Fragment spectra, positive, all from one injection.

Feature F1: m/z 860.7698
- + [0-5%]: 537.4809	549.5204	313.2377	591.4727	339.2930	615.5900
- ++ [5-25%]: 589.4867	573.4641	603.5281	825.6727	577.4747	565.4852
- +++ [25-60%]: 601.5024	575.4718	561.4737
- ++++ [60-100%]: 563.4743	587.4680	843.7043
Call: Best ion formula, uncertain: C54H102NO6+. Some main peaks are unassigned, so the spectrum may be mixed. RT = 27.4 min

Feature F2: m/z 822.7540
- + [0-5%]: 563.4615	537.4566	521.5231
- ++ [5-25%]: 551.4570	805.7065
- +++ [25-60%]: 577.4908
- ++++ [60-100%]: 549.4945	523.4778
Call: Composition C51H100NO6+; not identified further. RT = 27.4 min

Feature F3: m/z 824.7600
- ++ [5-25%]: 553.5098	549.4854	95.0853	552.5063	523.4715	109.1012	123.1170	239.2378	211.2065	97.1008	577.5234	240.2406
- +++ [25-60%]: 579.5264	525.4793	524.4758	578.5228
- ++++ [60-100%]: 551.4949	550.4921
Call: Best ion formula, uncertain: C51H100NO6+. The selected precursor is its M+2 isotope peak. RT = 27.4 min

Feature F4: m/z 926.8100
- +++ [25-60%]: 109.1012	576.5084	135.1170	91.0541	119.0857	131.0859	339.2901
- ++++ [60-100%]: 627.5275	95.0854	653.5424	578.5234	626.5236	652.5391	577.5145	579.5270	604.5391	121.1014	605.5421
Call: Composition C59H106NO6+; not identified further. Likely class: Glycerolipids. The selected precursor is its M+2 isotope peak. RT = 27.4 min

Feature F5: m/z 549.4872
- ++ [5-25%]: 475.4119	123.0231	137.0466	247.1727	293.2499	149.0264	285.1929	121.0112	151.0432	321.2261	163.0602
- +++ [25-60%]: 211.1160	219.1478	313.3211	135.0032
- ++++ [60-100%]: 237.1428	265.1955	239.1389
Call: Composition C35H65O4+; not identified further. This scan alone may not settle the call. Some main peaks are unassigned, so the spectrum may be mixed. RT = 27.5 min

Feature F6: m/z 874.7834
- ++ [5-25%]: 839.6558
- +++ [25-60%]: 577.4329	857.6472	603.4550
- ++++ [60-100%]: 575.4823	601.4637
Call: Best ion formula, uncertain: C55H104NO6+. Some main peaks are unassigned, so the spectrum may be mixed. RT = 27.5 min

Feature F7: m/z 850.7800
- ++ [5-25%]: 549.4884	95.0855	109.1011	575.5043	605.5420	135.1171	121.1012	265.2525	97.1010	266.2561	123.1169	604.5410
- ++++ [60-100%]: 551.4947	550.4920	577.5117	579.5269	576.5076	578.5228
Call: Fragments with one fitting formula: 135.1171 C10H15+, 123.1169 C9H15+, 121.1012 C9H13+, 109.1011 C8H13+, 97.1010 C7H13+, 95.0855 C7H11+. RT = 27.4 min

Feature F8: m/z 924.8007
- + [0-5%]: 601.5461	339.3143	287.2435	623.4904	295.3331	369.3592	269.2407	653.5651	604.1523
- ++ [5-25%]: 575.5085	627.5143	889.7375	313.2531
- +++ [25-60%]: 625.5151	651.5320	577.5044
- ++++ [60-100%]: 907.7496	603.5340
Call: Composition C59H106NO6+; not identified further. This scan alone may not settle the call. RT = 27.4 min

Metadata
Species: Homo sapiens
MS platform: LTQ Velos ETD
Study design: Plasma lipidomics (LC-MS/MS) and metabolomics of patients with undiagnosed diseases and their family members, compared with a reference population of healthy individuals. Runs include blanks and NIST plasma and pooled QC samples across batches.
Method: LC-MS/MS lipidomics, positive mode
Material: blood plasma
Clinical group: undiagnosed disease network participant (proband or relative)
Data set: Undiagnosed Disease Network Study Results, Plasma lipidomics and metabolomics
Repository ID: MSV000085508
